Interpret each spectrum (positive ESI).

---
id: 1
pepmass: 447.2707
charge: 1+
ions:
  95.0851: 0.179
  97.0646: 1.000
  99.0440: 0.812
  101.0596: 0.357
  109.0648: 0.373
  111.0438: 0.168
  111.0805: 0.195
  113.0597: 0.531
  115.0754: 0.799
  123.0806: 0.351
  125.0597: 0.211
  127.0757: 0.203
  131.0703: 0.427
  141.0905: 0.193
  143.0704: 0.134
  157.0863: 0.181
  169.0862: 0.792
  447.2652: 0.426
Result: Low-mass fragments fit 157.0863 C8H13O3+, 143.0704 C7H11O3+, 131.0703 C6H11O3+, 127.0757 C7H11O2+, 125.0597 C7H9O2+, 123.0806 C8H11O+, 115.0754 C6H11O2+, 113.0597 C6H9O2+, 111.0805 C7H11O+, 109.0648 C7H9O+, 101.0596 C5H9O2+, 99.0440 C5H7O2+, 97.0646 C6H9O+, 95.0851 C7H11+. Candidate ion formulas, none certain: C21H39N2O8+ (score 0.22, explains 97%). Retention 51 s.

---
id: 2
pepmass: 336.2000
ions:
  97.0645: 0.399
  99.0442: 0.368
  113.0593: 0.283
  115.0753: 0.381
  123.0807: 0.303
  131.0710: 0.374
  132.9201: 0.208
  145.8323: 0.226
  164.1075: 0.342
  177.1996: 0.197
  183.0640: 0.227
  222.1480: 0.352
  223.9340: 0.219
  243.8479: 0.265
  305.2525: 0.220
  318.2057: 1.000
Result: Ion formula probably C15H30NO7+. This ion alone may not settle the call. Confidence 0.81. Retention 53 s.
Annotated peaks: 222.1480: C13H20NO2+; 164.1075: C10H14NO+; 131.0710: C6H11O3+; 123.0807: C8H11O+; 115.0753: C6H11O2+; 113.0593: C6H9O2+; 99.0442: C5H7O2+; 97.0645: C6H9O+

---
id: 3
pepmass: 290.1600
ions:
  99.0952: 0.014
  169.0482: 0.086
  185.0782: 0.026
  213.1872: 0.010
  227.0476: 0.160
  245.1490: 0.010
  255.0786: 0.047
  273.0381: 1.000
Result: Ion formula C13H24NO6+; adduct and structure open. This scan alone may not settle the call. Some main peaks are unassigned, so the spectrum may be mixed. Retention 55 s.

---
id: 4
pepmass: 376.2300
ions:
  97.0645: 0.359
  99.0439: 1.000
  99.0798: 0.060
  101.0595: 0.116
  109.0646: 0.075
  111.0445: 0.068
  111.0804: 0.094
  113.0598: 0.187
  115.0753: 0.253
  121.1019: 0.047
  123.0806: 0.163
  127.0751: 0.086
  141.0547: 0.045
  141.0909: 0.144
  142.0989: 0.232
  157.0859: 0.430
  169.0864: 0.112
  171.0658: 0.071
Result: Candidate ion formulas, none certain: C16H35NNaO7+ (score 0.80, explains 100%). If right, neutral C16H35NO7, [M+Na]+. Assuming C16H35NNaO7+: main product ions: 171.0658 C8H11O4+, 169.0864 C9H13O3+, 157.0859 C8H13O3+, 141.0909 C8H13O2+, 141.0547 C7H9O3+, 127.0751 C7H11O2+, 123.0806 C8H11O+, 121.1019 C9H13+, 115.0753 C6H11O2+, 113.0598 C6H9O2+, 111.0804 C7H11O+, 111.0445 C6H7O2+, 109.0646 C7H9O+, 101.0595 C5H9O2+, 99.0798 C6H11O+, 99.0439 C5H7O2+, 97.0645 C6H9O+. Retention 57 s.

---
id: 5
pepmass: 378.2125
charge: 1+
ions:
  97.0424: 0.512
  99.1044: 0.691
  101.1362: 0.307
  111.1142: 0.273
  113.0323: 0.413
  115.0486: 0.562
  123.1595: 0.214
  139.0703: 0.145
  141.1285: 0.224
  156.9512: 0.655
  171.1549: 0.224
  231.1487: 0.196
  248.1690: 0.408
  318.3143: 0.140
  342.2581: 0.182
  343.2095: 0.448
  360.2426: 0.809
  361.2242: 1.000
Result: Ion formula C17H32NO8+; adduct and structure open. This scan alone may not settle the call. Retention 59 s.

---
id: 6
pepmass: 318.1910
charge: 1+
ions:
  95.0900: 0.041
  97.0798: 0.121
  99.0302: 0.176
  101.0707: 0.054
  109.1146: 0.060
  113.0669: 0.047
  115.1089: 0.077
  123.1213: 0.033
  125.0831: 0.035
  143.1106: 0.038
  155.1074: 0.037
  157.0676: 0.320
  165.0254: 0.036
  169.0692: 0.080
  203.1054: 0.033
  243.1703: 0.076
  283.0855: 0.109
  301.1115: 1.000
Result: Ion formula C15H28NO6+; adduct and structure open. This scan alone may not settle the call. Some main peaks are unassigned, so the spectrum may be mixed. Retention 60 s.

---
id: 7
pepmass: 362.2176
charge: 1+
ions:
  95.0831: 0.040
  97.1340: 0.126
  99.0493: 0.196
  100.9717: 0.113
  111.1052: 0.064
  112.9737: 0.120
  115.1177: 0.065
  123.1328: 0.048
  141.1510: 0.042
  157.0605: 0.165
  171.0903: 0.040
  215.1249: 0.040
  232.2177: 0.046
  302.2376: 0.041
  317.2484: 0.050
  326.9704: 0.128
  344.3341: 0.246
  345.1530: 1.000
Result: Ion formula C17H32NO7+; adduct and structure open. This scan alone may not settle the call. Some main peaks are unassigned, so the spectrum may be mixed. Retention 61 s.

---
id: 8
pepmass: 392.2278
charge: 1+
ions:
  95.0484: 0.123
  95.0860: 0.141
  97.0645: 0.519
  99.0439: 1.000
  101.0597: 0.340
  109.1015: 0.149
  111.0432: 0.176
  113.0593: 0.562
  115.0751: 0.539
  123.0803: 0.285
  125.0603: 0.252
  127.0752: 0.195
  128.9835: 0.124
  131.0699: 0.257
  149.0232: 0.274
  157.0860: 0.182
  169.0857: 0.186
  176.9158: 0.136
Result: Ion formula probably C18H34NO8+. Confidence 0.64. Retention 61 s.
Annotated peaks: 169.0857: C9H13O3+; 157.0860: C8H13O3+; 149.0232: C8H5O3+; 131.0699: C6H11O3+; 127.0752: C7H11O2+; 125.0603: C7H9O2+; 123.0803: C8H11O+; 115.0751: C6H11O2+; 113.0593: C6H9O2+; 111.0432: C6H7O2+; 109.1015: C8H13+; 101.0597: C5H9O2+; 99.0439: C5H7O2+; 97.0645: C6H9O+; 95.0860: C7H11+; 95.0484: C6H7O+

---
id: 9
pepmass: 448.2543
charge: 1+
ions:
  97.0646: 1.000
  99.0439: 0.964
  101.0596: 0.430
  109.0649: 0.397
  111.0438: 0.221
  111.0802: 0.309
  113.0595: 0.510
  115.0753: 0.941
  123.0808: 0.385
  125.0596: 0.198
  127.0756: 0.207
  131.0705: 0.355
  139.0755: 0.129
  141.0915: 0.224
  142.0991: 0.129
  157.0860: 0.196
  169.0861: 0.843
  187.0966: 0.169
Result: Ion formula probably C21H38NO9+. Confidence 0.59. Retention 63 s.
Annotated peaks: 187.0966: C9H15O4+; 169.0861: C9H13O3+; 157.0860: C8H13O3+; 141.0915: C8H13O2+; 139.0755: C8H11O2+; 131.0705: C6H11O3+; 127.0756: C7H11O2+; 125.0596: C7H9O2+; 123.0808: C8H11O+; 115.0753: C6H11O2+; 113.0595: C6H9O2+; 111.0802: C7H11O+; 111.0438: C6H7O2+; 109.0649: C7H9O+; 101.0596: C5H9O2+; 99.0439: C5H7O2+; 97.0646: C6H9O+

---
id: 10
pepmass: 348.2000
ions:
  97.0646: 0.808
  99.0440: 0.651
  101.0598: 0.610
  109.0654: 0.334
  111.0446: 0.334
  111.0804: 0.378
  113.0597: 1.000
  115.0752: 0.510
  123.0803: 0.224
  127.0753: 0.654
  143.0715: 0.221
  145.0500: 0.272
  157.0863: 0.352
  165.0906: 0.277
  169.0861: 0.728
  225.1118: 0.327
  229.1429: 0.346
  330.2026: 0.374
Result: Likely formula C16H26O7 ([M+NH4]+, ion C16H30NO7+). Confidence 0.78. Retention 64 s.
Annotated peaks: 229.1429: C12H21O4+; 169.0861: C9H13O3+; 165.0906: C10H13O2+; 157.0863: C8H13O3+; 145.0500: C6H9O4+; 127.0753: C7H11O2+; 123.0803: C8H11O+; 115.0752: C6H11O2+; 113.0597: C6H9O2+; 111.0804: C7H11O+; 111.0446: C6H7O2+; 109.0654: C7H9O+; 101.0598: C5H9O2+; 99.0440: C5H7O2+; 97.0646: C6H9O+

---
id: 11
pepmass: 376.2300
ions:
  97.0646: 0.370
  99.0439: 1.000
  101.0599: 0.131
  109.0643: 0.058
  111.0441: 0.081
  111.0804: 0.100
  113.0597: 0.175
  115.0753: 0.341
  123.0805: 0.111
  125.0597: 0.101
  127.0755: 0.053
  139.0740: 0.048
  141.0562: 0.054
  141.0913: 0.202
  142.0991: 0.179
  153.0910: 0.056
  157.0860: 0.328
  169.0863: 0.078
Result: Candidate ion formulas, none certain: C16H35NNaO7+ (score 0.80, explains 94%). If right, neutral C16H35NO7, [M+Na]+. Assuming C16H35NNaO7+: fragment formulas: 169.0863 C9H13O3+, 157.0860 C8H13O3+, 153.0910 C9H13O2+, 141.0913 C8H13O2+, 139.0740 C6H12NaO2+, 127.0755 C7H11O2+, 125.0597 C7H9O2+, 123.0805 C8H11O+, 115.0753 C6H11O2+, 113.0597 C6H9O2+, 111.0804 C7H11O+, 111.0441 C6H7O2+, 109.0643 C7H9O+, 101.0599 C5H9O2+, 99.0439 C5H7O2+, 97.0646 C6H9O+. Retention 68 s.

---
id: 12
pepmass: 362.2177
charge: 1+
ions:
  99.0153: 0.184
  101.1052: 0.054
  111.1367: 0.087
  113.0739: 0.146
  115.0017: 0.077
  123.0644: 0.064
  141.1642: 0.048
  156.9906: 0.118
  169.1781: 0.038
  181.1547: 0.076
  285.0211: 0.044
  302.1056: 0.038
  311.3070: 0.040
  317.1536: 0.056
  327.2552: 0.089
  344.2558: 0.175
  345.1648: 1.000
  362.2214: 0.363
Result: Ion formula C17H32NO7+; adduct and structure open. This scan alone may not settle the call. Some main peaks are unassigned, so the spectrum may be mixed. Retention 73 s.

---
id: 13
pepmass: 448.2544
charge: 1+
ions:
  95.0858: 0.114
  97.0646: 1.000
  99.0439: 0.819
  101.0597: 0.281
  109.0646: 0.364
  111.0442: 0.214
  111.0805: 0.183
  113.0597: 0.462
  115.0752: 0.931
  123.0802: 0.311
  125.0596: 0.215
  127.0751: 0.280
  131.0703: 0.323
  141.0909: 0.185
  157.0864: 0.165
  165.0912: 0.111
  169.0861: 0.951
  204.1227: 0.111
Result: Ion formula probably C21H38NO9+. Confidence 0.59. Retention 75 s.
Annotated peaks: 204.1227: C9H18NO4+; 169.0861: C9H13O3+; 165.0912: C10H13O2+; 157.0864: C8H13O3+; 141.0909: C8H13O2+; 131.0703: C6H11O3+; 127.0751: C7H11O2+; 125.0596: C7H9O2+; 123.0802: C8H11O+; 115.0752: C6H11O2+; 113.0597: C6H9O2+; 111.0805: C7H11O+; 111.0442: C6H7O2+; 109.0646: C7H9O+; 101.0597: C5H9O2+; 99.0439: C5H7O2+; 97.0646: C6H9O+; 95.0858: C7H11+

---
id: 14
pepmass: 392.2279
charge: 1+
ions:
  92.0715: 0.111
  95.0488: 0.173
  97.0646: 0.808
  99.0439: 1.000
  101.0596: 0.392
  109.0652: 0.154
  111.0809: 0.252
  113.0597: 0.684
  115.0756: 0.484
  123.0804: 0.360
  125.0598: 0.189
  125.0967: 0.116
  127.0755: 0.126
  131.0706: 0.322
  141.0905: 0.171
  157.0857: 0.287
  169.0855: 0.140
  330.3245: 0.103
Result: Ion formula probably C18H34NO8+. Confidence 0.64. Retention 76 s.
Annotated peaks: 169.0855: C9H13O3+; 157.0857: C8H13O3+; 141.0905: C8H13O2+; 131.0706: C6H11O3+; 127.0755: C7H11O2+; 125.0967: C8H13O+; 125.0598: C7H9O2+; 123.0804: C8H11O+; 115.0756: C6H11O2+; 113.0597: C6H9O2+; 111.0809: C7H11O+; 109.0652: C7H9O+; 101.0596: C5H9O2+; 99.0439: C5H7O2+; 97.0646: C6H9O+; 95.0488: C6H7O+

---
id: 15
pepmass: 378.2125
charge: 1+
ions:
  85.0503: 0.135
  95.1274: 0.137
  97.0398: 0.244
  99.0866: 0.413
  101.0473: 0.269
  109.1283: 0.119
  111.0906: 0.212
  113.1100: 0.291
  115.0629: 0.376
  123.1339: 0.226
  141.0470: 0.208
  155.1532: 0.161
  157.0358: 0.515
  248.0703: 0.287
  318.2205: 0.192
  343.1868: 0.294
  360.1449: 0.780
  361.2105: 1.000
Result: Ion formula probably C17H32NO8+. This scan alone may not settle the call. Retention 81 s.

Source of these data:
Sample origin: Homo sapiens
MS platform: LTQ Velos ETD
Study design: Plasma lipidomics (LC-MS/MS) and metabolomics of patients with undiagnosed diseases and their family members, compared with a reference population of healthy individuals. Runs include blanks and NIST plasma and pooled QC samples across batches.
Material: blood plasma
Method: LC-MS/MS lipidomics, positive mode
Study: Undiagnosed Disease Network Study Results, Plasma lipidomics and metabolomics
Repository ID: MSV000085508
